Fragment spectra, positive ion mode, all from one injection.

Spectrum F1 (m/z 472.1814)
437.1423 100, 419.1287 74, 391.1375 63, 409.1507 55 "C20H25O9+ (loss of CH5NO2)", 373.1287 48 "C20H21O7+ (loss of CH9NO4)", 455.1566 46 "C21H27O11+ (loss of NH3)", 359.1127 44 "C19H19O7+ (loss of C2H11NO4)", 377.1245 44 "C19H21O8+ (loss of C2H9NO3)", 405.1168 41, 331.1182 38 "C18H19O6+ (loss of C3H11NO5)"
285.1131 36, 345.1342 35 "C19H21O6+ (loss of C2H9NO5)", 423.1295 35 "C20H23O10+ (loss of CH7NO)", 419.1754 32
Assignment: The ion is C21H30NO11+. tR 4.3 min.

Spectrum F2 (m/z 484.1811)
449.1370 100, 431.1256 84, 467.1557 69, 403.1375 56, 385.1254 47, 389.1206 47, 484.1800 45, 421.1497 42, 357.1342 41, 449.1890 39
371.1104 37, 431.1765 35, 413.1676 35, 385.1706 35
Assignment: Likely formula C22H26O11 ([M+NH4]+, ion C22H30NO11+). tR 4.3 min.

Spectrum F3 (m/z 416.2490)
117.0549 100 "C5H9O3+", 89.0602 30 "C4H9O2+", 133.0860 21 "C6H13O3+", 161.0809 9 "C7H13O4+", 381.1165 6, 399.2212 5, 363.1430 5, 177.1123 5 "C8H17O4+", 335.1114 5, 381.1544 4
87.0446 4, 335.1486 4, 353.1223 4, 317.1376 3
Assignment: [M+NH4]+ of C17H34O10; a weak lead is COC(=O)COCCOCCOCCOCCOCCOCCOCCO or something close to it. Likely class: Carboxylic acids and derivatives. tR 4.3 min.
Ranked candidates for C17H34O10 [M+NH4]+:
- COC(=O)COCCOCCOCCOCCOCCOCCOCCO 38%
- none of these 62%

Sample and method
Source given for the study: environmental samples
Instrument: Q Exactive
Study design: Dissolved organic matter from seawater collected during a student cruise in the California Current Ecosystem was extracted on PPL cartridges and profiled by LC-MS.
Material: seawater dissolved organic matter
Setting: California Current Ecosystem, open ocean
Extract: solid-phase extraction, PPL cartridge
Project: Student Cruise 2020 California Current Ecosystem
